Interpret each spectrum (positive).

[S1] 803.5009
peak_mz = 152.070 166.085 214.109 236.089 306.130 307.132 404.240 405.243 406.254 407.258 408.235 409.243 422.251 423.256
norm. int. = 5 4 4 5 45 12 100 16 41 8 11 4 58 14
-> Ion formula probably C42H72N2NaO11+. Another ion of the same compound would help confirm this. It comes off at 272 s.

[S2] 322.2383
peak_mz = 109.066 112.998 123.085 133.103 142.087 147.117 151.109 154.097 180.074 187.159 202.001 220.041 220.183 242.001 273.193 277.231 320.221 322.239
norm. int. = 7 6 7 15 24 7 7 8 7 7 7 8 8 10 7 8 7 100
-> Ion formula probably C19H32NO3+. It comes off at 289 s.

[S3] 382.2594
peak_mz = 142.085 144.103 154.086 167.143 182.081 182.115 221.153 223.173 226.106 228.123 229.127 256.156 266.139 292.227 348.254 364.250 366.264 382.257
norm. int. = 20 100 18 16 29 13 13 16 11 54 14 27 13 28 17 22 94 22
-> Losses from the precursor: H2O to 364.250. Ion formula probably C21H36NO5+. It comes off at 305 s.

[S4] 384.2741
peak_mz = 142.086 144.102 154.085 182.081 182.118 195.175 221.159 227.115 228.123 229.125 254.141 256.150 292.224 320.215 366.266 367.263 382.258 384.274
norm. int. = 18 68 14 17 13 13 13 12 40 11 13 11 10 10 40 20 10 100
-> Ion formula probably C21H38NO5+. It comes off at 308 s.

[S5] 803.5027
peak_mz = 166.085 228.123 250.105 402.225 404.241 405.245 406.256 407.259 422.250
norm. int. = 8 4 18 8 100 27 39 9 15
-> Ion formula probably C42H72N2NaO11+. Another ion of the same compound would help confirm this. It comes off at 317 s.

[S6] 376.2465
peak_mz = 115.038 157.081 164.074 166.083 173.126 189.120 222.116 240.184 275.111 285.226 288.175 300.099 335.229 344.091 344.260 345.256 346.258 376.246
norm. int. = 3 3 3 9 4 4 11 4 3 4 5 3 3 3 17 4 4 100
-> Ion formula probably C20H35NNaO4+. Another ion of the same compound would help confirm this. It comes off at 343 s.

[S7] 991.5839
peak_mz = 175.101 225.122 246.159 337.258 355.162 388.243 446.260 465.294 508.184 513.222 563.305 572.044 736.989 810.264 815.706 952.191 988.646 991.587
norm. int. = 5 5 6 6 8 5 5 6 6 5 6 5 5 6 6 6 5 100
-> Ion formula probably C50H80N8NaO11+. Another ion of the same compound would help confirm this. It comes off at 349 s.

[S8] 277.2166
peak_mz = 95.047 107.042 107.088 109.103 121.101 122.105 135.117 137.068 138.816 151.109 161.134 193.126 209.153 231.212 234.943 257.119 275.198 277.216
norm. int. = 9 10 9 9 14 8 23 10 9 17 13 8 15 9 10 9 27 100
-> Losses from the precursor: CH2O2 to 231.212, C5H8 to 209.153. Composition C18H29O2+; not identified further. It comes off at 363 s.

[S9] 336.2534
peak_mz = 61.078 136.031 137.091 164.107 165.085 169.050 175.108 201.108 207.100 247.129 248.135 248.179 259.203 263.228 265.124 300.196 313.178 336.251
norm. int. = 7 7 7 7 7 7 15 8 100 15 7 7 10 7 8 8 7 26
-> Ion formula probably C20H34NO3+. It comes off at 374 s.

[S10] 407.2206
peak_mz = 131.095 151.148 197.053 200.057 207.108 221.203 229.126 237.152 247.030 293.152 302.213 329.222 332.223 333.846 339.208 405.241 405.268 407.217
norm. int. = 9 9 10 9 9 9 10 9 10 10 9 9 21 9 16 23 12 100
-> Ion formula probably C24H32NaO4+. Another ion of the same compound would help confirm this. It comes off at 376 s.

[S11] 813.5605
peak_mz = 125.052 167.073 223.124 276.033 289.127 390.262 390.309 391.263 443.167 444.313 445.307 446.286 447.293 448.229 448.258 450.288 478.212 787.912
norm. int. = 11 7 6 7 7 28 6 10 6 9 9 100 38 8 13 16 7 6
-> Ion formula probably C48H77O10+. Another ion of the same compound would help confirm this. It comes off at 414 s.

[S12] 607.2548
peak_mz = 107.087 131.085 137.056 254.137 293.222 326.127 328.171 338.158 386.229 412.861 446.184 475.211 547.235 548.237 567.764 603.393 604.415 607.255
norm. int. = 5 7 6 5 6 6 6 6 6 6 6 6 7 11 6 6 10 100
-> Losses from the precursor: C2H4O2 to 547.235, C5H8O4 to 475.211. Ion formula probably C35H35N4O6+. Another ion of the same compound would help confirm this. It comes off at 510 s.

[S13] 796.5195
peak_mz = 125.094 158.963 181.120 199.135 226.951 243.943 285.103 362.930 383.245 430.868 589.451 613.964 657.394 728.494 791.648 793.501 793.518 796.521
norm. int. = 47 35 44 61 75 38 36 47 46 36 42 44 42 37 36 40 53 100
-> Ion formula probably C43H74NO12+. Much of the strong signal is not assigned to this ion. It comes off at 631 s.

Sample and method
Organism: Cyanobacteria
Instrument: maXis
Preparation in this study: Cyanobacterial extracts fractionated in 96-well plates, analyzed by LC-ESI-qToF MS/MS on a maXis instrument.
Sample metadata: method: LC-ESI-qToF MS/MS, maXis
Title: Cyanobacteria
